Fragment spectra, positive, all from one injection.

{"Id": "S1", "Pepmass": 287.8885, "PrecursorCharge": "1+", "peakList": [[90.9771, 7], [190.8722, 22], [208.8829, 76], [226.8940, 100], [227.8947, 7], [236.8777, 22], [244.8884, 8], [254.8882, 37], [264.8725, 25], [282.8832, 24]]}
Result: Reads as inorganic or metal-containing ion. Estimated probability 0.80. It comes off at 818 s.

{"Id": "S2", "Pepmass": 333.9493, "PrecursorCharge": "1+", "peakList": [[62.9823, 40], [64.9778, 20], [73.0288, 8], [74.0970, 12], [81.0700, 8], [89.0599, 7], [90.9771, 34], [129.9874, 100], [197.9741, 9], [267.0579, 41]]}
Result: Reads as inorganic or metal-containing ion. This scan alone may not settle the call. Estimated probability 0.78. It comes off at 813 s.

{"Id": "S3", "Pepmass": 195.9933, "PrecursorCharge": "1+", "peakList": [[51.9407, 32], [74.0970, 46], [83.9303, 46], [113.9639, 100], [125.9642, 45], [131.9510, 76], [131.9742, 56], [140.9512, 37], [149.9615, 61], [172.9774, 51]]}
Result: Reads as inorganic or metal-containing ion. Estimated probability 0.80. It comes off at 819 s.

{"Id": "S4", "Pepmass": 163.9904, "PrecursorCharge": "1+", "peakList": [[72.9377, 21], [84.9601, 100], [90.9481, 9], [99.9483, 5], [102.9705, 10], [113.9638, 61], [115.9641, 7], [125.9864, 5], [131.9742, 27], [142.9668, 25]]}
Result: Reads as inorganic or metal-containing ion. Estimated probability 0.80. It comes off at 818 s.

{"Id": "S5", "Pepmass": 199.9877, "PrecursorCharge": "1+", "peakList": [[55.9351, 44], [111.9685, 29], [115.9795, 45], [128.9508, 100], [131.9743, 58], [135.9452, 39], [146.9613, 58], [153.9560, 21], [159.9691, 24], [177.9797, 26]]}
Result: Reads as inorganic or metal-containing ion. Estimated probability 0.80. It comes off at 820 s.

{"Id": "S6", "Pepmass": 204.0977, "PrecursorCharge": "1+", "peakList": [[72.0450, 36, "C3H6NO+"], [73.0290, 91, "C3H5O2+"], [86.0717, 3], [90.0554, 39, "C3H8NO2+"], [115.9642, 5], [116.0528, 4], [116.0704, 3], [132.0767, 24, "C4H10N3O2+"], [158.0926, 7, "C6H12N3O2+"], [204.0978, 100, "C7H14N3O4+ (precursor)"]]}
Result: Tentative composition C7H14N3O4+. Estimated probability 0.82. It comes off at 814 s.

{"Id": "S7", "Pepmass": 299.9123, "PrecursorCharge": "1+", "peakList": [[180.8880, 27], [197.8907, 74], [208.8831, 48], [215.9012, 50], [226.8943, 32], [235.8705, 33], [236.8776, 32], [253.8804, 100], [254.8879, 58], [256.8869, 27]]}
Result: Reads as inorganic or metal-containing ion. Estimated probability 0.80. It comes off at 819 s.

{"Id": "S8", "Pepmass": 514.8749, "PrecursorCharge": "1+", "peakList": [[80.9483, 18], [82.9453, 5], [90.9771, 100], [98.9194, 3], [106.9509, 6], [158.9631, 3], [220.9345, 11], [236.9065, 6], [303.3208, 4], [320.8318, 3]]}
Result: Reads as inorganic or metal-containing ion. Estimated probability 0.80. It comes off at 817 s.

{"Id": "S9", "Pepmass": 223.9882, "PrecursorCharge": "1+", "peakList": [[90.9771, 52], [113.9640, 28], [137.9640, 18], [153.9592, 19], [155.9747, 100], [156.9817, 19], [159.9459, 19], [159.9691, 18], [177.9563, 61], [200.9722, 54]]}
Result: Reads as inorganic or metal-containing ion. Estimated probability 0.80. It comes off at 819 s.

{"Id": "S10", "Pepmass": 450.4149, "PrecursorCharge": "1+", "peakList": [[57.0705, 9, "C4H9+"], [71.0860, 3], [73.0290, 2], [74.0970, 100], [75.1002, 5], [89.0601, 40], [133.0859, 20], [151.0978, 3], [239.1475, 8], [303.3164, 9]]}
Result: Tentative composition C25H56NO5+. Estimated probability 0.66. It comes off at 802 s.

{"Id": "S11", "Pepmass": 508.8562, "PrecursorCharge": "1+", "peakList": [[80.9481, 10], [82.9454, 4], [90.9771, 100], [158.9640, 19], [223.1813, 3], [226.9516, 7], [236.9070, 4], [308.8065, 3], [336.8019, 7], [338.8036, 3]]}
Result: Reads as inorganic or metal-containing ion. Estimated probability 0.80. It comes off at 817 s.

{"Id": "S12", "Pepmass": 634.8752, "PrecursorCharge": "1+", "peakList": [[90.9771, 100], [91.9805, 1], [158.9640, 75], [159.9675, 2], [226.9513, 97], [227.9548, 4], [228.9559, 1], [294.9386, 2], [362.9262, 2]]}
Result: Reads as inorganic or metal-containing ion. Estimated probability 0.80. It comes off at 815 s.

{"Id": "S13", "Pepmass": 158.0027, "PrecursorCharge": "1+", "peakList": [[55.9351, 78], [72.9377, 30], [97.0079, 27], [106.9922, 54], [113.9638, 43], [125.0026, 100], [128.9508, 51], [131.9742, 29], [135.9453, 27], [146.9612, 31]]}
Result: Reads as inorganic or metal-containing ion. Estimated probability 0.80. It comes off at 820 s.

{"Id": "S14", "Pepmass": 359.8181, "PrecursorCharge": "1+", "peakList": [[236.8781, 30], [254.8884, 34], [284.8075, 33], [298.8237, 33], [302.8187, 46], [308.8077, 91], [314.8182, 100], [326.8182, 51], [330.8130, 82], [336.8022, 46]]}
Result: Reads as inorganic or metal-containing ion. Estimated probability 0.80. It comes off at 820 s.

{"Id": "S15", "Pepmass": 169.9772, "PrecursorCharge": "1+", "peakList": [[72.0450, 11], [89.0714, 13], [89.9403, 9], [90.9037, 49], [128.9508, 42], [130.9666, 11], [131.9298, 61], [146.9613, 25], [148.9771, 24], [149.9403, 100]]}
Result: Reads as inorganic or metal-containing ion. Estimated probability 0.80. It comes off at 820 s.

{"Id": "S16", "Pepmass": 706.6317, "PrecursorCharge": "1+", "peakList": [[57.0704, 6, "C4H9+"], [64.9779, 5], [69.0707, 5, "C5H9+"], [74.0970, 38, "C4H12N+"], [81.0702, 5, "C6H9+"], [90.9769, 6], [158.9639, 5], [191.1793, 5, "C14H23+"], [292.2972, 5, "C18H39NNa+"], [706.6321, 100, "C42H85NNaO5+ (precursor)"]]}
Result: Likely the lipid Cer 42:0;O4 (C42H85NO5, [M+Na]+). This ion alone may not settle the call. Estimated probability 0.82. It comes off at 807 s.

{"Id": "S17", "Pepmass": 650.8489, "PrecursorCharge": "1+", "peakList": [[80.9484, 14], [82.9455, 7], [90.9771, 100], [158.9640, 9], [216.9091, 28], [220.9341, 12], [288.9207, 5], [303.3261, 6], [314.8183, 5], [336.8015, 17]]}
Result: Reads as inorganic or metal-containing ion. Estimated probability 0.80. It comes off at 817 s.

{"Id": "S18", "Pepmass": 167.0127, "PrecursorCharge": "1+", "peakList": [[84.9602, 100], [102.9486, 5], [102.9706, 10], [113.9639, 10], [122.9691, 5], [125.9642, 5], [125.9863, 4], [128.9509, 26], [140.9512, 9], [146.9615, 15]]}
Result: Reads as inorganic or metal-containing ion. Estimated probability 0.65. It comes off at 818 s.

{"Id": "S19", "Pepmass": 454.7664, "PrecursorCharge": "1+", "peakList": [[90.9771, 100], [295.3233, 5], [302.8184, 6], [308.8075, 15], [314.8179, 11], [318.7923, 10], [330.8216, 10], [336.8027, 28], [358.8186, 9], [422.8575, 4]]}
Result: Reads as inorganic or metal-containing ion. Estimated probability 0.80. It comes off at 820 s.

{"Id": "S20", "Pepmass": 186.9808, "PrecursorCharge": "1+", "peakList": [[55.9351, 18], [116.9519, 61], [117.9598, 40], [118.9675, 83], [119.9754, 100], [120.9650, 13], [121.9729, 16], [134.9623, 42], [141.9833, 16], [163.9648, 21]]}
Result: Reads as inorganic or metal-containing ion. Estimated probability 0.80. It comes off at 817 s.

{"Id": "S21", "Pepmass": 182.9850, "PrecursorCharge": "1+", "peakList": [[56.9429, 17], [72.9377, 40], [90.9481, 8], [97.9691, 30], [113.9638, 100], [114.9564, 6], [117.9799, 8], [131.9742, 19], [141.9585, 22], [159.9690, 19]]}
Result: Reads as inorganic or metal-containing ion. Estimated probability 0.80. It comes off at 817 s.

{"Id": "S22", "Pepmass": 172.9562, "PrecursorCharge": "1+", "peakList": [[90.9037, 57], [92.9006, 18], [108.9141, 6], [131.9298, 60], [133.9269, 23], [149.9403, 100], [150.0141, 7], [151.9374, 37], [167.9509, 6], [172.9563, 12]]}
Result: Reads as inorganic or metal-containing ion. Estimated probability 0.80. It comes off at 818 s.

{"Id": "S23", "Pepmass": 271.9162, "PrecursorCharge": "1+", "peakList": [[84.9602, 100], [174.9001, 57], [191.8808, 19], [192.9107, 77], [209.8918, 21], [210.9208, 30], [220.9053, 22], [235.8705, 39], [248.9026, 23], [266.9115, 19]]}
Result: Reads as inorganic or metal-containing ion. Estimated probability 0.80. It comes off at 819 s.

{"Id": "S24", "Pepmass": 512.4153, "PrecursorCharge": "1+", "peakList": [[57.0703, 6, "C4H9+"], [74.0968, 12], [89.0602, 100, "C4H9O2+"], [90.9771, 11], [133.0859, 48], [158.9646, 5], [177.1119, 12, "C8H17O4+"], [256.2627, 6, "C16H34NO+"], [283.2621, 8], [327.2007, 7, "C14H31O8+"]]}
Result: [M+NH4]+ of C26H54O8; a weak lead is Dodecylheptaglycol, CCCCCCCCCCCCOCCOCCOCCOCCOCCOCCOCCO or something close to it. Class: Organooxygen compounds. Estimated probability 0.59. It comes off at 801 s.
Chance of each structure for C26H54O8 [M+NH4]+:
- Dodecylheptaglycol, CCCCCCCCCCCCOCCOCCOCCOCCOCCOCCOCCO 0.59
- other 0.41

{"Id": "S25", "Pepmass": 171.1490, "PrecursorCharge": "1+", "peakList": [[72.0449, 93, "C3H6NO+"], [73.0289, 19], [83.0859, 25, "C6H11+"], [89.0714, 91, "C3H9N2O+"], [118.0649, 25], [132.0809, 100], [144.0806, 12], [145.0883, 14], [159.1040, 24], [171.1490, 81, "C9H19N2O+ (precursor)"]]}
Result: Likely formula C9H18N2O ([M+H]+, ion C9H19N2O+). Estimated probability 0.81. It comes off at 810 s.
Chance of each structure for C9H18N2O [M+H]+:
- 3-Cyclohexyl-1,1-dimethylurea, CN(C)C(=O)NC1CCCCC1 0.16
- other 0.84

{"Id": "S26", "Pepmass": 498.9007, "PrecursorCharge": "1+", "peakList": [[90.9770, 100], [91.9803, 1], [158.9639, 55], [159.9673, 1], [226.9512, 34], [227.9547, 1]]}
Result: Probably not a sample metabolite as such: salt cluster ion, C7H3O10F6Na6+. Estimated probability 0.96. It comes off at 814 s.

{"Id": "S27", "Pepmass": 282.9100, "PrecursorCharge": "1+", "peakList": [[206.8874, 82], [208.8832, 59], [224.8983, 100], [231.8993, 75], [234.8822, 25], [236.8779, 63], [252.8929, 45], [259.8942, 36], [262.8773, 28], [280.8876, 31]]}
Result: Reads as inorganic or metal-containing ion. Estimated probability 0.80. It comes off at 819 s.

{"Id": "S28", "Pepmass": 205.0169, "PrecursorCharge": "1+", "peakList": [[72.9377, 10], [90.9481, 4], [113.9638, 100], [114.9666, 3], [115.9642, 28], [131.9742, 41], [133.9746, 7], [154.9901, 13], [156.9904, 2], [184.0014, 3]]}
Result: Reads as inorganic or metal-containing ion. Estimated probability 0.80. It comes off at 818 s.

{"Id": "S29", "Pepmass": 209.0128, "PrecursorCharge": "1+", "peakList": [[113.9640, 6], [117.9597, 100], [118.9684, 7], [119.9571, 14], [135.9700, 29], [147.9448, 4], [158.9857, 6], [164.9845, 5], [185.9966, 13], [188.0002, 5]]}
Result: Reads as inorganic or metal-containing ion. Estimated probability 0.80. It comes off at 817 s.

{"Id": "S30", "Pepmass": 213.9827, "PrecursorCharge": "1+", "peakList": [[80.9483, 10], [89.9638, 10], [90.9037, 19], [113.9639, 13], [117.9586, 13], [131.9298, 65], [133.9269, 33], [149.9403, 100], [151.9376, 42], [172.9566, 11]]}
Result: Reads as inorganic or metal-containing ion. Estimated probability 0.80. It comes off at 819 s.

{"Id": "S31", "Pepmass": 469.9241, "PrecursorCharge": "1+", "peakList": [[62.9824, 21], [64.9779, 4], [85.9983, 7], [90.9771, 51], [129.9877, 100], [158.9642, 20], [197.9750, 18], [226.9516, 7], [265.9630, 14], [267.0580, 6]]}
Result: Reads as inorganic or metal-containing ion. Estimated probability 0.80. It comes off at 813 s.

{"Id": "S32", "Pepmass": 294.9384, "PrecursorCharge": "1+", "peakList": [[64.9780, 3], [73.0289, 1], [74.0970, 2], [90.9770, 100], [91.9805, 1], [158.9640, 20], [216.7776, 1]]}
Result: Reads as inorganic or metal-containing ion. Estimated probability 0.80. It comes off at 815 s.

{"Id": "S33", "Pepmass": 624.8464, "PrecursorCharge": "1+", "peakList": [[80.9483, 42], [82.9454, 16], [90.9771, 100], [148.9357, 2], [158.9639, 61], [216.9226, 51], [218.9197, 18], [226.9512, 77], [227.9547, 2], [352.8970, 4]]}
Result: Reads as inorganic or metal-containing ion. Estimated probability 0.80. It comes off at 815 s.

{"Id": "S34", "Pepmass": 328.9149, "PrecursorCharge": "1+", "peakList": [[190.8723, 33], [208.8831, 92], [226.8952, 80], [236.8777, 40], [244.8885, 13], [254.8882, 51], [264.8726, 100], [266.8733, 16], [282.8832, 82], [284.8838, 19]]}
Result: Reads as inorganic or metal-containing ion. Estimated probability 0.80. It comes off at 818 s.

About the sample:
Source given for the study: environmental samples
Mass spectrometer: Q Exactive HF
Preparation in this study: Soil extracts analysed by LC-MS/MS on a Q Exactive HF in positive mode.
Setting: forest
Method: positive mode LC-MS/MS, Q Exactive HF
Material: forest soil
Dataset: Tuebingen Forest Soil Meta-Metabolome
Repository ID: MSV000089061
